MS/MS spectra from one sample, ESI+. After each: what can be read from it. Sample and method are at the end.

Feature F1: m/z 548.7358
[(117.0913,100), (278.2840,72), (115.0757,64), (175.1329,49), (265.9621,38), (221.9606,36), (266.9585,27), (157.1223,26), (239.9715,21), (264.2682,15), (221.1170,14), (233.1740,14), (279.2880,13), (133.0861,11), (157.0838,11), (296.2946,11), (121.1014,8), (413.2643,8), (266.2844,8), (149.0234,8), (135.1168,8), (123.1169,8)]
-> By mass alone: 123.1169 C9H15+, 121.1014 C9H13+, 117.0913 C6H13O2+, 115.0757 C6H11O2+. No formula scored well. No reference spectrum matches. RT = 57.6 min

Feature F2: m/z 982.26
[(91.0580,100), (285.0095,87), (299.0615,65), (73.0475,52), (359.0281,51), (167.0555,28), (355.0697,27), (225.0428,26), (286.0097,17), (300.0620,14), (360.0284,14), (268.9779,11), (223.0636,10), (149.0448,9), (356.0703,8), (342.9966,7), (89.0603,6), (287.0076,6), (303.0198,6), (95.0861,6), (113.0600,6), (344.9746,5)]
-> Likely siloxane background ion. RT = 57.2 min

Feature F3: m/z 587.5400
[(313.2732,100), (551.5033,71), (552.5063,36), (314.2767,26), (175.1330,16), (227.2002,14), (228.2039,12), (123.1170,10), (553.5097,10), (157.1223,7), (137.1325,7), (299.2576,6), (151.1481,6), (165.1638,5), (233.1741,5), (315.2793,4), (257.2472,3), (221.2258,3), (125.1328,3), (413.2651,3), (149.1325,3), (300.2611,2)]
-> By mass alone: 123.1170 C9H15+. No formula scored well. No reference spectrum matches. RT = 57.7 min

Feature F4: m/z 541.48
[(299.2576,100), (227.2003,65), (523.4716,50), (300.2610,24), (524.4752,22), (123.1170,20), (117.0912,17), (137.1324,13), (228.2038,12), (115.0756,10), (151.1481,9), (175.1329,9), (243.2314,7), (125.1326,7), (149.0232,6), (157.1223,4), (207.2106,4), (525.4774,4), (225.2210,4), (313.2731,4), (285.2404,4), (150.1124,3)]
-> By mass alone: 125.1326 C9H17+, 123.1170 C9H15+, 117.0912 C6H13O2+, 115.0756 C6H11O2+. No formula scored well. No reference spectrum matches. RT = 57.8 min

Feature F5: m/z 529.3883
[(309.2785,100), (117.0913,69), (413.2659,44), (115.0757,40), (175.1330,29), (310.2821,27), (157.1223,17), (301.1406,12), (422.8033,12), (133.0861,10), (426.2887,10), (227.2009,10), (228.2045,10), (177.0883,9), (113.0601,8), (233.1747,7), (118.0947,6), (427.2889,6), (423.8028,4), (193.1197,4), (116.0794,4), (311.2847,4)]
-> By mass alone: 117.0913 C6H13O2+, 115.0757 C6H11O2+, 113.0601 C6H9O2+. No formula scored well. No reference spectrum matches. RT = 57.4 min

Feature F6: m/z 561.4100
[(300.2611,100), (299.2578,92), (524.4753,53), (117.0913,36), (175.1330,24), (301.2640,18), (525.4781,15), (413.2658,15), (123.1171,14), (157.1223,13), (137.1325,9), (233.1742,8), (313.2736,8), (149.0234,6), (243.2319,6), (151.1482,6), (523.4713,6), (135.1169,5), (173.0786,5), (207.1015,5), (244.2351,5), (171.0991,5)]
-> By mass alone: 123.1171 C9H15+, 117.0913 C6H13O2+. No formula scored well. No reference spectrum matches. RT = 57.3 min

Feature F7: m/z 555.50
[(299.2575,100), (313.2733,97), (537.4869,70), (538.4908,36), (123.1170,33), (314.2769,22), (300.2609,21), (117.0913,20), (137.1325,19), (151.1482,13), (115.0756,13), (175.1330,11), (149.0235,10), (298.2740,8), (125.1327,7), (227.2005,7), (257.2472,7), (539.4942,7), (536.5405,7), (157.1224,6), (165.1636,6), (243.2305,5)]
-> By mass alone: 125.1327 C9H17+, 123.1170 C9H15+, 117.0913 C6H13O2+, 115.0756 C6H11O2+. No formula scored well. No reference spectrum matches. RT = 57.8 min

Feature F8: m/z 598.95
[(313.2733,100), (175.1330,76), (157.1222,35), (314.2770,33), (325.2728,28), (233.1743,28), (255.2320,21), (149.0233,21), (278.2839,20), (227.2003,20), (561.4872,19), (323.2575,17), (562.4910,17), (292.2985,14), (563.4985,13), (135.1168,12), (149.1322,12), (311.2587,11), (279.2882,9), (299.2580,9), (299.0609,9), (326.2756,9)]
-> No formula scored well. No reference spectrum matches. RT = 57.7 min

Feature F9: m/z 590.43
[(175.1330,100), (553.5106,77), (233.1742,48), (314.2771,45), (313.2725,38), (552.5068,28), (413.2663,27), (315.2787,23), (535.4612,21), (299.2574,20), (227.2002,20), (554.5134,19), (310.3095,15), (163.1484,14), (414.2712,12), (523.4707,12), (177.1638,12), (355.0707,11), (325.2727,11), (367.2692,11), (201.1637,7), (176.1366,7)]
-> By mass alone: 163.1484 C12H19+. No formula scored well. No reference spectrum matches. RT = 57.8 min

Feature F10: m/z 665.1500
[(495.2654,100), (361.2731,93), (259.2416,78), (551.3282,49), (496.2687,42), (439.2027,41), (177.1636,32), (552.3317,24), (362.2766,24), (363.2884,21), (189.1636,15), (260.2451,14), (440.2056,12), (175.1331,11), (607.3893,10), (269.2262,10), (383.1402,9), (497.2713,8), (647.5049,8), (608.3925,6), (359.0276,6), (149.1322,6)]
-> Likely siloxane background ion. This scan alone may not settle the call. RT = 57.3 min

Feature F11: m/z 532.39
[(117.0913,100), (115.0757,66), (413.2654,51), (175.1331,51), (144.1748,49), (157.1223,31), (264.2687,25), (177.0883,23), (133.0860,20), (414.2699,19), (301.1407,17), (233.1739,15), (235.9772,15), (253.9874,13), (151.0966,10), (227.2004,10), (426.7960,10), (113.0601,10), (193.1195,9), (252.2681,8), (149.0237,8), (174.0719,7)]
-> By mass alone: 149.0237 C8H5O3+, 117.0913 C6H13O2+, 115.0757 C6H11O2+, 113.0601 C6H9O2+. No formula scored well. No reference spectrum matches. RT = 57.5 min

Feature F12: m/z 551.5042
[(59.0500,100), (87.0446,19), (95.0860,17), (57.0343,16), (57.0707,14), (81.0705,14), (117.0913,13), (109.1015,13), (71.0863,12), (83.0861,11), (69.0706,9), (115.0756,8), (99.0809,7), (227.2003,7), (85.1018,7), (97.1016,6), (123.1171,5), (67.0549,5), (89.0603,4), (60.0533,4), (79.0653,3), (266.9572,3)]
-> By mass alone: 117.0913 C6H13O2+, 115.0756 C6H11O2+, 109.1015 C8H13+, 99.0809 C6H11O+, 97.1016 C7H13+, 95.0860 C7H11+, 87.0446 C4H7O2+, 85.1018 C6H13+, 83.0861 C6H11+, 81.0705 C6H9+, 71.0863 C5H11+, 69.0706 C5H9+, 59.0500 C3H7O+, 57.0707 C4H9+, 57.0343 C3H5O+. No formula scored well. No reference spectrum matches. RT = 57.7 min

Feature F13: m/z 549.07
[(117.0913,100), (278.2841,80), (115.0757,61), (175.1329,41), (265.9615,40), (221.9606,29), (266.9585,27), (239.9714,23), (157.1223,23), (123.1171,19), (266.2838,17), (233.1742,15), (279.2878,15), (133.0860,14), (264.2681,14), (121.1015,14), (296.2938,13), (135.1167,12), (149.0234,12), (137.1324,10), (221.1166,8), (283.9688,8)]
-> By mass alone: 123.1171 C9H15+, 121.1015 C9H13+, 117.0913 C6H13O2+, 115.0757 C6H11O2+. No formula scored well. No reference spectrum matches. RT = 57.4 min

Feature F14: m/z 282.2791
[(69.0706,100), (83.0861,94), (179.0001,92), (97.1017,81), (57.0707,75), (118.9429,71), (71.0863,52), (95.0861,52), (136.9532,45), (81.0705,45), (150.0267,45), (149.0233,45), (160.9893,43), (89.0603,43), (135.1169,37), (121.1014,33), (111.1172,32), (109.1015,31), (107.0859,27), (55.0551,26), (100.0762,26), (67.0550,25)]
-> By mass alone: 111.1172 C8H15+, 109.1015 C8H13+, 100.0762 C5H10NO+, 97.1017 C7H13+, 95.0861 C7H11+, 83.0861 C6H11+, 81.0705 C6H9+, 71.0863 C5H11+, 69.0706 C5H9+, 67.0550 C5H7+, 57.0707 C4H9+, 55.0551 C4H7+. No formula scored well. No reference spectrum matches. RT = 57.5 min

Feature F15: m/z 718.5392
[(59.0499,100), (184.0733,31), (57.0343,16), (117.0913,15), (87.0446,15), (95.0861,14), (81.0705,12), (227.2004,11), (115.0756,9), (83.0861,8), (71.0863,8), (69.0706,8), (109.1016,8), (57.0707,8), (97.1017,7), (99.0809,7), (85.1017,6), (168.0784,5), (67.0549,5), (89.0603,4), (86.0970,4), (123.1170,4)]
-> By mass alone: 117.0913 C6H13O2+, 115.0756 C6H11O2+, 109.1016 C8H13+, 99.0809 C6H11O+, 97.1017 C7H13+, 95.0861 C7H11+, 87.0446 C4H7O2+, 85.1017 C6H13+, 83.0861 C6H11+, 81.0705 C6H9+, 71.0863 C5H11+, 69.0706 C5H9+, 59.0499 C3H7O+, 57.0707 C4H9+, 57.0343 C3H5O+. No formula scored well. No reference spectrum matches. RT = 57.5 min

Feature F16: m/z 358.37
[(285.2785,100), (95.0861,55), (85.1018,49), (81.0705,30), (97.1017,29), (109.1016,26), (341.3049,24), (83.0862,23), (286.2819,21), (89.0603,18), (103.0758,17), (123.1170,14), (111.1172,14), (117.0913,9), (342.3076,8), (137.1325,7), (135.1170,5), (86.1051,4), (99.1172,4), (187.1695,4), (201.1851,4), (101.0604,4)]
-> By mass alone: 123.1170 C9H15+, 117.0913 C6H13O2+, 111.1172 C8H15+, 109.1016 C8H13+, 103.0758 C5H11O2+, 97.1017 C7H13+, 95.0861 C7H11+, 89.0603 C4H9O2+, 85.1018 C6H13+, 83.0862 C6H11+, 81.0705 C6H9+. Commonly read as 89.0603 (polyethylene glycol unit), though other structures fit. No formula scored well. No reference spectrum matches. RT = 57.3 min

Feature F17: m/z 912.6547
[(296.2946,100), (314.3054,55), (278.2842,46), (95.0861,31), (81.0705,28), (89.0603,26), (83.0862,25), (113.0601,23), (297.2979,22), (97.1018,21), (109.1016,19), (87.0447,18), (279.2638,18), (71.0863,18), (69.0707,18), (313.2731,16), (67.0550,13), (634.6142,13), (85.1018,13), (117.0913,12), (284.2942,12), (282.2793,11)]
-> By mass alone: 117.0913 C6H13O2+, 113.0601 C6H9O2+, 109.1016 C8H13+, 97.1018 C7H13+, 95.0861 C7H11+, 89.0603 C4H9O2+, 87.0447 C4H7O2+, 85.1018 C6H13+, 83.0862 C6H11+, 81.0705 C6H9+, 71.0863 C5H11+, 69.0707 C5H9+, 67.0550 C5H7+. Commonly read as 89.0603 (polyethylene glycol unit), though other structures fit. No formula scored well. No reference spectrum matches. RT = 57.2 min

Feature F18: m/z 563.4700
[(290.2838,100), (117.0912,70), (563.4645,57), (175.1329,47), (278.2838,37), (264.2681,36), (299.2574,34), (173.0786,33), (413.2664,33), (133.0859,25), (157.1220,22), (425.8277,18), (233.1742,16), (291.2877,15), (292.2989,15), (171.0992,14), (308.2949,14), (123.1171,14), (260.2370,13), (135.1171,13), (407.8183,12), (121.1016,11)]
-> By mass alone: 135.1171 C10H15+, 123.1171 C9H15+, 121.1016 C9H13+, 117.0912 C6H13O2+. No formula scored well. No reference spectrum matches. RT = 57.5 min

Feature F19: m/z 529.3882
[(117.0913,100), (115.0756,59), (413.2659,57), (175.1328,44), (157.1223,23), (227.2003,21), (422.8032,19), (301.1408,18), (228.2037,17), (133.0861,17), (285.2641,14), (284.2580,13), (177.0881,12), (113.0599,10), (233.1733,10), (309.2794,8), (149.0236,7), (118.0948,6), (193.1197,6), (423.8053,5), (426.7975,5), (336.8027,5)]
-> By mass alone: 117.0913 C6H13O2+, 115.0756 C6H11O2+. No formula scored well. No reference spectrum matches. RT = 57.8 min

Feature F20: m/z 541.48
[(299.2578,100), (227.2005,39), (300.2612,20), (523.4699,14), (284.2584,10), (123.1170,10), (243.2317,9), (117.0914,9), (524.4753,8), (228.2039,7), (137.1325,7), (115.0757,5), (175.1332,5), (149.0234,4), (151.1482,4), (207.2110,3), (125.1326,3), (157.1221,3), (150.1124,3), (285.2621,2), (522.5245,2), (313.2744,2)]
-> By mass alone: 123.1170 C9H15+, 117.0914 C6H13O2+, 115.0757 C6H11O2+. No formula scored well. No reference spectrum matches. RT = 57.3 min

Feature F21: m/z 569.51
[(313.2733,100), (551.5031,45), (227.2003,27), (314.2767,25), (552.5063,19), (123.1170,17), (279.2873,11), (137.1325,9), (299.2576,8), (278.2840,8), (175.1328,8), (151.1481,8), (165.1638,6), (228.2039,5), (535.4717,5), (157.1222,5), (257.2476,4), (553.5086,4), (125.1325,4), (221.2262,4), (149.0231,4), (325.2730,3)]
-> By mass alone: 123.1170 C9H15+. No formula scored well. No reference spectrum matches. RT = 57.8 min

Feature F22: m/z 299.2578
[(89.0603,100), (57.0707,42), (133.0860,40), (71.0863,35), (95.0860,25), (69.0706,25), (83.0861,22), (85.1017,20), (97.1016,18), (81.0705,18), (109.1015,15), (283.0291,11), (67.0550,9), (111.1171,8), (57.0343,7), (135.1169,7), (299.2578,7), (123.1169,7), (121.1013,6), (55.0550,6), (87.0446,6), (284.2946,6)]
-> By mass alone: 123.1169 C9H15+, 111.1171 C8H15+, 109.1015 C8H13+, 97.1016 C7H13+, 95.0860 C7H11+, 89.0603 C4H9O2+, 87.0446 C4H7O2+, 85.1017 C6H13+, 83.0861 C6H11+, 81.0705 C6H9+, 71.0863 C5H11+, 69.0706 C5H9+, 67.0550 C5H7+, 57.0707 C4H9+, 57.0343 C3H5O+, 55.0550 C4H7+. Commonly read as 89.0603 (polyethylene glycol unit), though other structures fit. No formula scored well. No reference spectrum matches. RT = 57.7 min

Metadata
Source: Theonella swinhoei
Acquired on: Q Exactive
Preparation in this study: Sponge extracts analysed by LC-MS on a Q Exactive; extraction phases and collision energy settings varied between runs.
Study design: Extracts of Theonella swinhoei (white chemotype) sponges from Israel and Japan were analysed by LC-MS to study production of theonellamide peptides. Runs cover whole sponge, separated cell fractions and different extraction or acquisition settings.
Dataset: Theonella swinhoei (white chemotype)
